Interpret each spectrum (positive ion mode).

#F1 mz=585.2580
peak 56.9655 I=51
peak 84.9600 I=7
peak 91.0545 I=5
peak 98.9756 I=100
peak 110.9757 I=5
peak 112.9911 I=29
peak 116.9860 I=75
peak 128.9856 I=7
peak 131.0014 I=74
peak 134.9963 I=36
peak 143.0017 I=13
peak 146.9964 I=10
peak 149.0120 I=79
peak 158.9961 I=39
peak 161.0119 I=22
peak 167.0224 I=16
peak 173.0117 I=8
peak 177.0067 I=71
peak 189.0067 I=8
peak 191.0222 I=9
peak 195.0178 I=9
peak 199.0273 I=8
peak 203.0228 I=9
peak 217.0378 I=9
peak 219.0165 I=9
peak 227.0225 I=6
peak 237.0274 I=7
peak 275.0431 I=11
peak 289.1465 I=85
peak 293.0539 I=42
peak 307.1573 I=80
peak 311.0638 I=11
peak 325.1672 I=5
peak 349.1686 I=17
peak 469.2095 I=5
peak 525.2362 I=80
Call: Mass differences fit C2H4O2 to 525.2362. Fragments with one fitting formula: 91.0545 C7H7+. Collision energy 27.5.

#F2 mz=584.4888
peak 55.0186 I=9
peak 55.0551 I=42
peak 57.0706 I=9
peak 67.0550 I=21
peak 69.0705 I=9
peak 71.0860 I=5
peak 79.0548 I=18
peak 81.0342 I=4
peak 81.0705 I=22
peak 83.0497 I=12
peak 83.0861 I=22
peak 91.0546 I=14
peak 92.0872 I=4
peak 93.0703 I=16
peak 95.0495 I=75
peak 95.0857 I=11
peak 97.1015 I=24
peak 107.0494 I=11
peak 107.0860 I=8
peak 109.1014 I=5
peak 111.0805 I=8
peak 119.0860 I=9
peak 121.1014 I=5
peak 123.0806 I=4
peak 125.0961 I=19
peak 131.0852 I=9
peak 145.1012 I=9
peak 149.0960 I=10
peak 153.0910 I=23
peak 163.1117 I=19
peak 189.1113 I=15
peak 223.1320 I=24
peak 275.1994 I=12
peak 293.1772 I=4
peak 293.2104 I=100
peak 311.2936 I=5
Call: Ion formula probably C34H66NO6+. This spectrum alone may not be enough to confirm it. Collision energy 27.5.
Fragment ions: 55.0186: C3H3O+; 55.0551: C4H7+; 57.0706: C4H9+; 67.0550: C5H7+; 69.0705: C5H9+; 71.0860: C5H11+; 79.0548: C6H7+; 81.0342: C5H5O+; 81.0705: C6H9+; 83.0497: C5H7O+; 83.0861: C6H11+; 91.0546: C7H7+; 93.0703: C7H9+; 95.0495: C6H7O+; 95.0857: C7H11+; 97.1015: C7H13+; 107.0494: C7H7O+; 107.0860: C8H11+; 109.1014: C8H13+; 111.0805: C7H11O+; 119.0860: C9H11+; 121.1014: C9H13+; 123.0806: C8H11O+; 125.0961: C8H13O+; 131.0852: C10H11+; 145.1012: C11H13+; 149.0960: C10H13O+; 153.0910: C9H13O2+; 163.1117: C11H15O+; 293.2104: C18H29O3+; 311.2936: C20H39O2+

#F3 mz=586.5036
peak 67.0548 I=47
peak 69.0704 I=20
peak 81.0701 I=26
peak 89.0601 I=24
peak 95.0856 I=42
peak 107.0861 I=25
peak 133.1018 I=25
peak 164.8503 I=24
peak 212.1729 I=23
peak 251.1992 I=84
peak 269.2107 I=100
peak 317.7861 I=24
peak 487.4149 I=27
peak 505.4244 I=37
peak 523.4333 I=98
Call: Ion formula probably C34H68NO6+. Collision energy 27.5.
Fragment ions: 67.0548: C5H7+; 69.0704: C5H9+; 81.0701: C6H9+; 95.0856: C7H11+; 107.0861: C8H11+; 133.1018: C10H13+; 269.2107: C16H29O3+; 487.4149: C32H55O3+; 505.4244: C32H57O4+

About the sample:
Species named by the depositors: Cycas revoluta
MS platform: Q Exactive
Project: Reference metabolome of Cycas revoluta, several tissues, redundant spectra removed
